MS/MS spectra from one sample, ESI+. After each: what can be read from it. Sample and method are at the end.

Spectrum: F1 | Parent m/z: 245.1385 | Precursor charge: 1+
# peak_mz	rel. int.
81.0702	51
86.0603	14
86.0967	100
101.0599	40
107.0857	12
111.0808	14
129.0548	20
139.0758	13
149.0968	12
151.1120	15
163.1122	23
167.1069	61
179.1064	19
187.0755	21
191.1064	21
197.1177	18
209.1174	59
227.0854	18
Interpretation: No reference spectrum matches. Formula: undetermined. Precursor loses 2 H2O to 209.1174, 3 H2O to 191.1064. Fragments with one fitting formula: 151.1120 C10H15O+, 139.0758 C8H11O2+, 129.0548 C6H9O3+, 111.0808 C7H11O+, 107.0857 C8H11+, 101.0599 C5H9O2+, 86.0967 C5H12N+, 86.0603 C4H8NO+, 81.0702 C6H9+. Often a marker: 86.0967 (leucine or isoleucine immonium); isomers are possible. It comes off at 2.3 min.

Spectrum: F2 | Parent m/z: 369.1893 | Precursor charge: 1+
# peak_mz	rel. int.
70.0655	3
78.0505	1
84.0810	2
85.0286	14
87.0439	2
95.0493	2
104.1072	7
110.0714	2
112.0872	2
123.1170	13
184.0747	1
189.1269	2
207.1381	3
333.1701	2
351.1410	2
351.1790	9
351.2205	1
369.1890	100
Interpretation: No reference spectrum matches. Candidate ion formulas, none certain: C13H30N4O6P+, score 0.23. Precursor loses H2O to 351.1790, C6H10O5 to 207.1381, C6H12O6 to 189.1269. Fragments with one fitting formula: 123.1170 C9H15+, 112.0872 C5H10N3+, 110.0714 C5H8N3+, 104.1072 C5H14NO+, 95.0493 C6H7O+, 87.0439 C4H7O2+, 85.0286 C4H5O2+, 84.0810 C5H10N+, 70.0655 C4H8N+. Often a marker: 104.1072 (choline), 70.0655 (proline immonium); isomers are possible. It comes off at 2.3 min.

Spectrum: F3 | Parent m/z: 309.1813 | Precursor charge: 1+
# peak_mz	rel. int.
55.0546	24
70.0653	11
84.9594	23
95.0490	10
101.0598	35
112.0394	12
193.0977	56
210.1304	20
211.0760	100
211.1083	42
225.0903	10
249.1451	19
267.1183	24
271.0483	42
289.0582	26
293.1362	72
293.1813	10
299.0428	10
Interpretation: Tentative composition C16H25N2O4+. A better scan would help confirm this. Some main peaks are unassigned, so the spectrum may be mixed. It comes off at 2.3 min.

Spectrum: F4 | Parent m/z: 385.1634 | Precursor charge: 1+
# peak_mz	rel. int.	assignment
107.0493	8	C7H7O+
167.0706	100	C9H11O3+
168.0744	4
171.0814	4	C12H11O+
179.0705	6	C10H11O3+
181.0862	8	C10H13O3+
193.0866	3
199.0752	7	C13H11O2+
231.1019	22	C14H15O3+
367.2123	7
Interpretation: C22H25O6+; most likely C22H24O6 as [M+H]+. No structure assigned. (p = 0.75). It comes off at 2.2 min.

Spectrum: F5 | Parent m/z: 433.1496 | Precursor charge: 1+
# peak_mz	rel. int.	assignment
87.0443	19	C4H7O2+
107.0494	13	C7H7O+
123.0442	6	C7H7O2+
127.0394	6	C6H7O3+
161.0599	7	C10H9O2+
167.0704	27	C9H11O3+
181.0499	100	C9H9O4+
182.0534	5
193.0866	13	C11H13O3+
221.0814	53	C12H13O4+
249.0756	19	C13H13O5+
403.1396	39	C21H23O8+ (loss of CH2O)
404.1412	5
Interpretation: C22H25O9+; most likely C22H24O9 as [M+H]+. No structure assigned. (p = 0.85). It comes off at 2.3 min.
Chance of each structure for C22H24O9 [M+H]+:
C=C(C(=O)c1cc(OC)c(O)c(OC)c1)C(CO)C(=O)c1cc(OC)c(O)c(OC)c1: 18%
COc1cc(C2OC(=O)C3C(c4cc(OC)c(O)c(OC)c4)OCC23)cc(OC)c1O (in silico): 9%
something else: 73%

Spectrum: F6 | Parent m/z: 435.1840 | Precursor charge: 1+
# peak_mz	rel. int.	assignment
99.1169	1	C7H15+
127.0395	1	C6H7O3+
266.7572	2
273.0284	3
283.0923	2
287.1110	11	C11H20NaO7+
291.0392	2
339.2480	1
361.1483	21
435.1843	100	C17H32NaO11+ precursor
Interpretation: Tentative composition C17H32NaO11+. This ion alone may not settle the call. (p = 0.68). It comes off at 2.2 min.

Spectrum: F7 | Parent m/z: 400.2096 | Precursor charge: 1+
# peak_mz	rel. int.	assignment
60.0814	5	C3H10N+
86.0966	19	C5H12N+
104.1072	100	C5H14NO+
125.0000	6	C2H6O4P+
184.0736	98	C5H15NO4P+
217.1438	6	C11H21O4+
382.1996	6	C16H33NO7P+ (loss of H2O)
400.2089	20	C16H35NO8P+ precursor
Interpretation: A weak lead: LPC 8:0;O, C16H34NO8P, [M+H]+. (p = 0.62). It comes off at 2.2 min.

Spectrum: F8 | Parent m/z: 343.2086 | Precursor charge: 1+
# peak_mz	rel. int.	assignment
70.0655	1	C4H8N+
72.0811	2	C4H10N+
87.0445	2	C4H7O2+
89.0598	12
133.0861	7
153.0546	1	C8H9O3+
181.0490	6	C9H9O4+
185.0809	6	C9H13O4+
191.0350	1
209.0820	1
211.0749	1
255.0657	1
259.0666	1
283.0599	2
297.0739	1
325.1634	1
327.2014	2
343.2098	100	C14H27N6O4+ precursor
Interpretation: Tentative composition C14H27N6O4+. The call may need more than this one scan. (p = 0.53). It comes off at 2.2 min.
Chance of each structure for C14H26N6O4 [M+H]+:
alanylprolylarginine, CC(N)C(=O)N1CCCC1C(=O)NC(CCCN=C(N)N)C(=O)O: 25%
something else: 75%

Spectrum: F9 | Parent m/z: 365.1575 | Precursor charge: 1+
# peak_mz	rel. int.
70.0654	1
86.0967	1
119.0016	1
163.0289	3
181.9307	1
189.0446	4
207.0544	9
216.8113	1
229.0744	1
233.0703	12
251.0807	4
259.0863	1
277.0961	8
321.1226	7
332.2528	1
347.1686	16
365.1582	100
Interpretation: Ion formula C14H30KO8+; adduct and structure open. This ion alone may not settle the call. It comes off at 2.2 min.

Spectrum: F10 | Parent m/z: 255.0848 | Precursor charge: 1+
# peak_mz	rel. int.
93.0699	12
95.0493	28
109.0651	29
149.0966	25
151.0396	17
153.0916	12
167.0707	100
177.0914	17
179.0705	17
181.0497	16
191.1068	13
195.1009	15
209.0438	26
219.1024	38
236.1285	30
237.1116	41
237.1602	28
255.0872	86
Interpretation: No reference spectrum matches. Formula: undetermined. Precursor loses C2H6O to 209.0438. Fragments with one fitting formula: 153.0916 C9H13O2+, 109.0651 C7H9O+, 95.0493 C6H7O+, 93.0699 C7H9+. It comes off at 2.3 min.

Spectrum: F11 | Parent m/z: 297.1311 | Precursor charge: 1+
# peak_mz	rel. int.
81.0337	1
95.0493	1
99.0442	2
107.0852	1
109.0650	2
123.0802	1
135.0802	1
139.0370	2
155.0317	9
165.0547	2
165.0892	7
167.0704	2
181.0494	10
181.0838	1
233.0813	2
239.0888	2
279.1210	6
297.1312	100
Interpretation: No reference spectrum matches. Formula: undetermined. Precursor loses H2O to 279.1210, C5H8O4 to 165.0892. Fragments with one fitting formula: 109.0650 C7H9O+, 107.0852 C8H11+, 99.0442 C5H7O2+, 95.0493 C6H7O+, 81.0337 C5H5O+. It comes off at 2.2 min.

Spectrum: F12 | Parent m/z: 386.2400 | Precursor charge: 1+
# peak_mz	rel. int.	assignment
70.0655	8
72.0810	10
85.0287	10	C4H5O2+
87.0441	56	C4H7O2+
89.0598	54	C4H9O2+
103.0391	100	C4H7O3+
123.0441	15	C7H7O2+
127.0948	7
131.0705	10	C6H11O3+
133.0864	61
167.0705	25	C9H11O3+
177.1121	8	C8H17O4+
181.0496	25	C9H9O4+
207.1213	7
207.9848	7
341.1829	39
367.2103	10
368.2125	10
Interpretation: C16H36NO9+; most likely C16H32O9 as [M+NH4]+. No structure assigned. (p = 0.80). It comes off at 2.3 min.
Chance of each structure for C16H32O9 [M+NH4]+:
CCOC(=O)COCCOCCOCCOCCOCCOCCO: 15%
something else: 85%

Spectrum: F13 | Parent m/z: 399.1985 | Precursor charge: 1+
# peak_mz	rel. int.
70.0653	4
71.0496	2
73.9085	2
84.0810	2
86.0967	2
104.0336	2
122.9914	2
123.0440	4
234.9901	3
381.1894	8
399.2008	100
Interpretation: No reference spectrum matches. Formula: undetermined. Precursor loses H2O to 381.1894. Fragments with one fitting formula: 123.0440 C7H7O2+, 104.0336 C3H6NO3+, 86.0967 C5H12N+, 84.0810 C5H10N+, 71.0496 C4H7O+, 70.0653 C4H8N+. Often a marker: 86.0967 (leucine or isoleucine immonium), 84.0810 (lysine or pipecolate immonium), 70.0653 (proline immonium); isomers are possible. It comes off at 2.3 min.

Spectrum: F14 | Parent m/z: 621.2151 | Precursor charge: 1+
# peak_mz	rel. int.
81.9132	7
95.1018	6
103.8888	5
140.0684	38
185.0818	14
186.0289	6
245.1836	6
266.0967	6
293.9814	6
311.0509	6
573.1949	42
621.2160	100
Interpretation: Tentative composition C28H38NaO14+. A better scan would help confirm this. It comes off at 2.2 min.

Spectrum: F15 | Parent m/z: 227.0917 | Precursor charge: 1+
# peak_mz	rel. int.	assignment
55.0184	4
73.0287	40	C3H5O2+
95.0492	3
123.0442	12	C7H7O2+
140.0469	46	C7H8O3+•
155.0705	77	C8H11O3+ from *c1cc(OC)c(O)c(OC)c1
156.0739	3
171.0653	3
181.0497	100	C9H9O4+ (loss of C2H6O)
182.0531	4
209.0811	25	C11H13O4+ (loss of H2O)
227.0916	15	C11H15O5+ precursor
Interpretation: [M+H]+ of C11H14O5, probably COc1cc(C(=O)CCO)cc(OC)c1O. Class: Organooxygen compounds. (p = 0.73). It comes off at 2.3 min.
Chance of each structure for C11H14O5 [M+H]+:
COc1cc(C(=O)CCO)cc(OC)c1O: 73%
something else: 27%

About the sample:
Species: Homo sapiens
MS platform: Q Exactive
Preparation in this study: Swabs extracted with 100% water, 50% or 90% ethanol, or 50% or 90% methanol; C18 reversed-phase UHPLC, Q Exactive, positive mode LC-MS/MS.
Extract: 90% methanol
Swab type: S3
Method: C18 RP-UHPLC Q Exactive positive
Material: feces
Dataset: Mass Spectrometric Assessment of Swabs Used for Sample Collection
Tags: Swab, metabolomics, GNPS, feces
